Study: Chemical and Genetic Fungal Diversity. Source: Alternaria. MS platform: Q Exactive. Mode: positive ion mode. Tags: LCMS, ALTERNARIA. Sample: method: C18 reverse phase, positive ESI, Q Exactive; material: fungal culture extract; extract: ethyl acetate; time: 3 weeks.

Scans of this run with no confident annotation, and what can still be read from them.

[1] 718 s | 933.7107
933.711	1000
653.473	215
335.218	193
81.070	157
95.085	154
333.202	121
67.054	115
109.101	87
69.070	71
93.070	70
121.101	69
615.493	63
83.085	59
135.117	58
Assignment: Tentative composition C57H98NaO8+.

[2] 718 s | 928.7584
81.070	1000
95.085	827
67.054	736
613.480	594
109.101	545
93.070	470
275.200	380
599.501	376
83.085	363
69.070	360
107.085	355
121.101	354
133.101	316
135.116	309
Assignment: Tentative composition C57H102NO8+.

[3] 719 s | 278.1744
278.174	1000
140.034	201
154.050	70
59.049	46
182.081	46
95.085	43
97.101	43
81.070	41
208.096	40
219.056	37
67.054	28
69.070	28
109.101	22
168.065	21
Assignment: C16H24NO3+; most likely C16H23NO3 as [M+H]+. No structure assigned. Confidence 0.88.
Possible structures for C16H23NO3 [M+H]+ (probability): 33% Cordypyridone B, C=CC1(C)CC(C)CC(C)C1c1c(O)ccn(O)c1=O | 16% CC1CC(C)C2c3c(ccn(O)c3=O)OC(C)C2(C)C1 | 12% C=CCC1CC(C)CC(C)C1c1c(O)ccn(O)c1=O | 10% Hypocrellutin A, CC1CC(C)C2c3c(ccn(O)c3=O)OC(C)(C1)C2C | 29% none of these

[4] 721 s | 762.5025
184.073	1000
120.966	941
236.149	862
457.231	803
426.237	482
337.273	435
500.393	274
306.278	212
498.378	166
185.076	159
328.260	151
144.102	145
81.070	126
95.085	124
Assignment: Tentative composition C41H74NNaO8P+. Confidence 0.71.

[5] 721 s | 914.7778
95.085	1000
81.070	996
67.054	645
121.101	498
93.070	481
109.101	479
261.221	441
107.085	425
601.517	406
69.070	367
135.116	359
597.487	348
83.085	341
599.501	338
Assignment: C57H104NO7+; most likely C57H100O7 as [M+NH4]+. No structure assigned. Class: Glycerolipids. Confidence 0.94.

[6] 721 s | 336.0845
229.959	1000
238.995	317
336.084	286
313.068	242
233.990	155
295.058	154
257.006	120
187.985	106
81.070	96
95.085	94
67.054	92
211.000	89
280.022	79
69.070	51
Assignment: Small ions: 95.085 C7H11+, 81.070 C6H9+, 69.070 C5H9+, 67.054 C5H7+. No confident formula. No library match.

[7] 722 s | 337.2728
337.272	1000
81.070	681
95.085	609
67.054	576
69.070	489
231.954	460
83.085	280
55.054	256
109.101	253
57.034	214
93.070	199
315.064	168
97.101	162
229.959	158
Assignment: A weak lead: MG 18:2, C21H38O4, [M+H-H2O]+. Confidence 0.68.

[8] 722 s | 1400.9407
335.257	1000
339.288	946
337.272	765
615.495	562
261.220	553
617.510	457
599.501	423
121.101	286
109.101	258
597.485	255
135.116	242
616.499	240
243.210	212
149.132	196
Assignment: Small ions: 149.132 C11H17+, 135.116 C10H15+, 121.101 C9H13+, 109.101 C8H13+. No confident formula. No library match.

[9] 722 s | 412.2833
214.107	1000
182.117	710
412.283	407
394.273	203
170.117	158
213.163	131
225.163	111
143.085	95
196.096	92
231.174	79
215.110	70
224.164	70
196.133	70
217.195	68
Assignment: Mass differences fit H2O to 394.273. Composition C26H38NO3+; not identified further. Confidence 0.99.

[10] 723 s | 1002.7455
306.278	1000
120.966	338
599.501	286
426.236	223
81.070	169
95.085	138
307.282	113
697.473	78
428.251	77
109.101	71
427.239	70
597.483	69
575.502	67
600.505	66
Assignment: Tentative composition C59H105NO9P+. Another ion of the same compound would help confirm this. Confidence 0.69.

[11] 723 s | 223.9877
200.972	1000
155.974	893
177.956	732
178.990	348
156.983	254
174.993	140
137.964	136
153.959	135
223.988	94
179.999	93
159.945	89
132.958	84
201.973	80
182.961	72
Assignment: Reads as inorganic or metal-containing ion. Confidence 0.80.

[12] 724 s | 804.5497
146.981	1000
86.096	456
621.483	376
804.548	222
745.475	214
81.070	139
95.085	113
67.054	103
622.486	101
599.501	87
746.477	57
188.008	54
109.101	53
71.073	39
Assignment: Mass differences fit C3H9N to 745.475. A weak lead: PC 36:4, C44H80NO8P, [M+Na]+. Confidence 0.60.

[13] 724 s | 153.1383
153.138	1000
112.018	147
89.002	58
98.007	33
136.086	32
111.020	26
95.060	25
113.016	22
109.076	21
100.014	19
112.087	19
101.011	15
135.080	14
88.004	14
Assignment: Tentative composition C9H17N2+. Another ion of the same compound would help confirm this.

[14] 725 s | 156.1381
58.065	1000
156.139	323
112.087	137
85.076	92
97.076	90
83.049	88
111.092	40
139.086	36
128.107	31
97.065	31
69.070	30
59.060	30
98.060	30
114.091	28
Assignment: [M+H]+ of C9H17NO; best candidate, uncertain: Triacetonamine, CC1(C)CC(=O)CC(C)(C)N1. Confidence 0.61.
Possible structures for C9H17NO [M+H]+ (probability): 61% Triacetonamine, CC1(C)CC(=O)CC(C)(C)N1 | 6% 3-amino-3,5,5-trimethylcyclohexan-1-one, CC1(C)CC(=O)CC(C)(N)C1 | 4% 6-amino-2,6-dimethylhept-2-en-4-one, CC(C)=CC(=O)CC(C)(C)N | 29% none of these

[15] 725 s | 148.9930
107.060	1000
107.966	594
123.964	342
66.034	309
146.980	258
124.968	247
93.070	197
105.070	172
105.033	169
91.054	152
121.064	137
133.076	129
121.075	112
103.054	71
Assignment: No confident formula. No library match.
